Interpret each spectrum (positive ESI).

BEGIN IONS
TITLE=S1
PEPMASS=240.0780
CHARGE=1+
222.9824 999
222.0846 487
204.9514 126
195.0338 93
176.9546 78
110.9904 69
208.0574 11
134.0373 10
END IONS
Composition C12H15ClNO2+; not identified further. A better scan would help confirm this. Some main peaks are unassigned, so the spectrum may be mixed. Observed at 4.5 min.

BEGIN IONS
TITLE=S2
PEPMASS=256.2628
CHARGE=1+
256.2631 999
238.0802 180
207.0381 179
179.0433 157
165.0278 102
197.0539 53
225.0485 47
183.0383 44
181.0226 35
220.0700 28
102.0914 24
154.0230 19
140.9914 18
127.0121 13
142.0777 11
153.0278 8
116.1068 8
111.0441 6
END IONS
Ion formula probably C16H34NO+. A better scan would help confirm this. Observed at 4.6 min.

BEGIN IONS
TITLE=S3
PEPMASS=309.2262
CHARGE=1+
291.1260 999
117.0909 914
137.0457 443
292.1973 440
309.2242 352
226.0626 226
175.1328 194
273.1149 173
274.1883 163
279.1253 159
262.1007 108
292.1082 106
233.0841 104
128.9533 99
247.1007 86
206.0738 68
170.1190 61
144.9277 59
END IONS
By mass alone: 117.0909 C6H13O2+. No confident formula. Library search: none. Observed at 4.7 min.

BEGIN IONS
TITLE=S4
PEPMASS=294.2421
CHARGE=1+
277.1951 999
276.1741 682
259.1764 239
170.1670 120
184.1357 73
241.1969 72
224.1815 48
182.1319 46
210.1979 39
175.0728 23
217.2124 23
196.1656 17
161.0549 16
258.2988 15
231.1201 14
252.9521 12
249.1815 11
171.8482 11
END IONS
Composition C18H32NO2+; not identified further. A better scan would help confirm this. Some main peaks are unassigned, so the spectrum may be mixed. Observed at 4.8 min.

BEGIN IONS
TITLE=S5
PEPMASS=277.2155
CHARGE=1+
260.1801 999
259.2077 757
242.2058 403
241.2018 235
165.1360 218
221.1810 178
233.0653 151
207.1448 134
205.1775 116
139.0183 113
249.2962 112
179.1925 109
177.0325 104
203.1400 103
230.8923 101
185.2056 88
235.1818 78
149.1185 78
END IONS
Composition C18H29O2+; not identified further. A better scan would help confirm this. Some main peaks are unassigned, so the spectrum may be mixed. Observed at 4.9 min.

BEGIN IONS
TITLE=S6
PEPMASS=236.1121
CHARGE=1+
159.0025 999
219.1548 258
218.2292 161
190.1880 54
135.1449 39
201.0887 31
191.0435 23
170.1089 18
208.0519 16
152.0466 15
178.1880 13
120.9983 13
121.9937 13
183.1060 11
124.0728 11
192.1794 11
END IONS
Ion formula probably C9H18NO6+. A better scan would help confirm this. Some main peaks are unassigned, so the spectrum may be mixed. Observed at 5.0 min.

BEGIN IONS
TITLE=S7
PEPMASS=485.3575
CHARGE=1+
485.3578 999 precursor
102.0913 390 C5H12NO+
302.1960 152 C15H28NO5+
184.1693 61 C11H22NO+
360.1496 45
128.1069 20 C7H14NO+
123.1166 19 C9H15+
221.1106 12
424.3047 11
402.1680 10
247.0994 7
343.1456 6
361.1529 5
END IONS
Likely CC1(C)CC(OC(=O)CCC(=O)OC2CC(C)(C)N(CCO)C(C)(C)C2)CC(C)(C)N1CCO (C26H48N2O6, [M+H]+). Likely class: Piperidines. Estimated probability 0.71. Observed at 5.0 min.
Ranked candidates for C26H48N2O6 [M+H]+: CC1(C)CC(OC(=O)CCC(=O)OC2CC(C)(C)N(CCO)C(C)(C)C2)CC(C)(C)N1CCO 0.71; CCON1C(C)(C)CC(OC(=O)CCC(=O)OC2CC(C)(C)N(OCC)C(C)(C)C2)CC1(C)C 0.04; something else 0.25

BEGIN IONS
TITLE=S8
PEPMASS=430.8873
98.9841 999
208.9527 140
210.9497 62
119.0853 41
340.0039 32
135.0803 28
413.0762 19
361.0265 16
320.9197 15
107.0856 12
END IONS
Reads as inorganic or metal-containing ion. Estimated probability 0.80. Observed at 5.1 min.

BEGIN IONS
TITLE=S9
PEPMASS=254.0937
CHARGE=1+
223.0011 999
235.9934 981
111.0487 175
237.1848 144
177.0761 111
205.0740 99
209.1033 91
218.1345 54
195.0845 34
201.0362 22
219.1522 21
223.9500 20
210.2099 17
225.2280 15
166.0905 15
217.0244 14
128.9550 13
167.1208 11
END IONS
Composition C13H17ClNO2+; not identified further. A better scan would help confirm this. Some main peaks are unassigned, so the spectrum may be mixed. Observed at 5.2 min.

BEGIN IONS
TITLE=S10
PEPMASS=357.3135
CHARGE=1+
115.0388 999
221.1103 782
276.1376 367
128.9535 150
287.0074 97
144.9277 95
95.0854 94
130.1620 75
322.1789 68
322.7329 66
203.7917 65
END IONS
By mass alone: 115.0388 C5H7O3+, 95.0854 C7H11+. No confident formula. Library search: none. Observed at 5.2 min.

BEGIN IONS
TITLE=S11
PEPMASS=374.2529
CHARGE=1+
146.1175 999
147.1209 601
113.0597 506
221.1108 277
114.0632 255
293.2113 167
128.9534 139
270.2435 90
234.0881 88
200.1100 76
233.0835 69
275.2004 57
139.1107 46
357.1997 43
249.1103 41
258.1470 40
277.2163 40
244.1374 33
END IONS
By mass alone: 146.1175 C7H16NO2+, 113.0597 C6H9O2+. No confident formula. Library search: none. Observed at 5.5 min.

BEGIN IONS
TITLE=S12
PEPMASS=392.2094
374.1987 999 C21H29ClN3O+ loss of H2O
149.0231 209
233.0837 180 C13H14ClN2+
392.2112 163 precursor
150.0263 91
171.1489 29
204.0576 29
228.1954 27
167.0338 24
128.9535 23
249.1168 17
113.0592 11
106.0123 10
END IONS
Likely formula C21H30ClN3O2 ([M+H]+, ion C21H31ClN3O2+). Estimated probability 0.72. Observed at 5.5 min.

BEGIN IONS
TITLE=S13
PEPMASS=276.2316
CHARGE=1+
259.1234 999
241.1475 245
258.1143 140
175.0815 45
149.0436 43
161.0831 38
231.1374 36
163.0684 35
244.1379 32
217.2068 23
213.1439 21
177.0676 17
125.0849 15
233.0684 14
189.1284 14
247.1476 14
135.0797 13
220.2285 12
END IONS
Composition C18H30NO+; not identified further. A better scan would help confirm this. Some main peaks are unassigned, so the spectrum may be mixed. Observed at 5.5 min.

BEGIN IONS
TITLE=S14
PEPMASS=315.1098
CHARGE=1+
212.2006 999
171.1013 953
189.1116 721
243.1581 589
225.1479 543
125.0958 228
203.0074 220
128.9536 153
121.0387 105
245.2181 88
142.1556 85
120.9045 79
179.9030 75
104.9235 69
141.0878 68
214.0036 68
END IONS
By mass alone: 171.1013 C9H15O3+, 125.0958 C8H13O+. No confident formula. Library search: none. Observed at 5.6 min.

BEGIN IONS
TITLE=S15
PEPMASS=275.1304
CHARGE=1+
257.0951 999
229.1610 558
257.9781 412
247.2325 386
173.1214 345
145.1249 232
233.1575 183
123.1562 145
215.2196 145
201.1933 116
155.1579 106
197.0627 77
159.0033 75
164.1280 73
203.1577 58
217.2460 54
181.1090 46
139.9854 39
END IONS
Ion formula probably C16H20ClN2+. Another ion of the same compound would help confirm this. Observed at 5.7 min.

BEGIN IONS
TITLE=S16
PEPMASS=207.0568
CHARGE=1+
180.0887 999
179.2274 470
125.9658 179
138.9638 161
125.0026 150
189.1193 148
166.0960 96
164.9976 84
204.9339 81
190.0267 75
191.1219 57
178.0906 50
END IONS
Composition C12H12ClO+; not identified further. A better scan would help confirm this. Some main peaks are unassigned, so the spectrum may be mixed. Observed at 5.7 min.

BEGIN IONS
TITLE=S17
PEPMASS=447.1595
149.0230 999
128.9532 571
233.0845 497 C13H14ClN2+
429.1909 483
257.2309 203
363.2292 181
END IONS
[2M+H]+ of C12H14ClNO; best candidate, uncertain: Norketamine, NC1(c2ccccc2Cl)CCCCC1=O. Another ion of the same compound would help confirm this. Estimated probability 0.68. Observed at 5.8 min.

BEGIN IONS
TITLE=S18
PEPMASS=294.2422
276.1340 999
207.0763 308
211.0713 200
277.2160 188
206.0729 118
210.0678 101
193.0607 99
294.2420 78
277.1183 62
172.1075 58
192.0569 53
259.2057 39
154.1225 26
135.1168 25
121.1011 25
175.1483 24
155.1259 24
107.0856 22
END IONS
Composition C18H32NO2+; not identified further. A better scan would help confirm this. Some main peaks are unassigned, so the spectrum may be mixed. Observed at 5.8 min.

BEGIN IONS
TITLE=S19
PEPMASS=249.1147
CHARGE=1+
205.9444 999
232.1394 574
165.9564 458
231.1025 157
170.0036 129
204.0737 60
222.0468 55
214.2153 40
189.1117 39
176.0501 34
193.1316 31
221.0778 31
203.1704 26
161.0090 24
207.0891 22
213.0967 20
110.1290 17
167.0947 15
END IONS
Composition C14H18ClN2+; not identified further. A better scan would help confirm this. Some main peaks are unassigned, so the spectrum may be mixed. Observed at 5.9 min.

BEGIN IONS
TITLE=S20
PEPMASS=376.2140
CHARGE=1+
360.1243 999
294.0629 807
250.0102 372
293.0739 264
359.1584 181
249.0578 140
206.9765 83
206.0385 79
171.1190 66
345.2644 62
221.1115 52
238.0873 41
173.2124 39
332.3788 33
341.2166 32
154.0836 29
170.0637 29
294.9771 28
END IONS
Ion formula probably C21H31ClN3O+. A better scan would help confirm this. Some main peaks are unassigned, so the spectrum may be mixed. Observed at 6.0 min.

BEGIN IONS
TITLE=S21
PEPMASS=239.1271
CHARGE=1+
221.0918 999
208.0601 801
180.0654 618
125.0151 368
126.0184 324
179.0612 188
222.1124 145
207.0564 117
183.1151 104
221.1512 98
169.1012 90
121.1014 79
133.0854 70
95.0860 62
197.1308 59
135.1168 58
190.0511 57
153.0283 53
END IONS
Ion formula probably C13H19O4+. The call may need more than this one scan. Some main peaks are unassigned, so the spectrum may be mixed. Observed at 6.1 min.

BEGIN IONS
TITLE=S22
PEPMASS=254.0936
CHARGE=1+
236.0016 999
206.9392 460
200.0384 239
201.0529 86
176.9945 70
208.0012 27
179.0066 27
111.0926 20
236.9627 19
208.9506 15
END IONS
Composition C13H17ClNO2+; not identified further. A better scan would help confirm this. Some main peaks are unassigned, so the spectrum may be mixed. Observed at 6.3 min.

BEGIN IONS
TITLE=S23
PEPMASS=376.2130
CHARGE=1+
376.2143 999 precursor
293.1411 611 C16H22ClN2O+ loss of C5H9N
359.1880 278 C21H28ClN2O+ loss of NH3
206.0729 121 C12H13ClN+
342.1614 50
237.1960 46 C14H25N2O+
221.1105 38
170.0962 38 C12H12N+
171.1490 32 C9H19N2O+
154.1224 19
276.1148 18
140.0259 15
222.1140 9
END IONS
Likely formula C21H30ClN3O ([M+H]+, ion C21H31ClN3O+). Estimated probability 0.78. Observed at 6.5 min.

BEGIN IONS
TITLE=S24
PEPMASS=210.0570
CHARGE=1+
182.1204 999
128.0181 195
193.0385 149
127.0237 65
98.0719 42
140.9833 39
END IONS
Probably not a sample metabolite as such: iron adduct ion, FeC9H16NO+. A better scan would help confirm this. Estimated probability 0.90. Observed at 6.7 min.

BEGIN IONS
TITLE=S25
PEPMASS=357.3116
170.1174 999 C9H16NO2+
294.2426 661 C18H32NO2+ loss of C2H9NO
115.0388 551 C5H7O3+
277.2160 483
172.1332 451 C9H18NO2+
357.3118 357 precursor
185.1278 308 C9H17N2O2+
158.1172 242 C8H16NO2+
275.2005 217
168.1015 204 C9H14NO2+
155.1059 169 C9H15O2+
137.0956 132 C9H13O+
168.1747 127 C11H22N+
276.2299 122
151.1118 119 C10H15O+
95.0853 119 C7H11+
287.0055 113
171.1125 102 C8H15N2O2+
END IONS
Ion formula probably C20H41N2O3+. Estimated probability 0.72. Observed at 6.8 min.

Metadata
Sample origin: Mus musculus
Acquired on: LTQ Orbitrap Velos
Strain: C57BL/6J
Material: brain cortex
Method: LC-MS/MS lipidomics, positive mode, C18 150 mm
Extract: MPLEx chloroform/methanol, lipid phase
Treatment: wild-type West Nile virus
Time: 1 days
Title: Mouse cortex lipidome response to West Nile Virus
Tags: omics, lipidomics, WNV
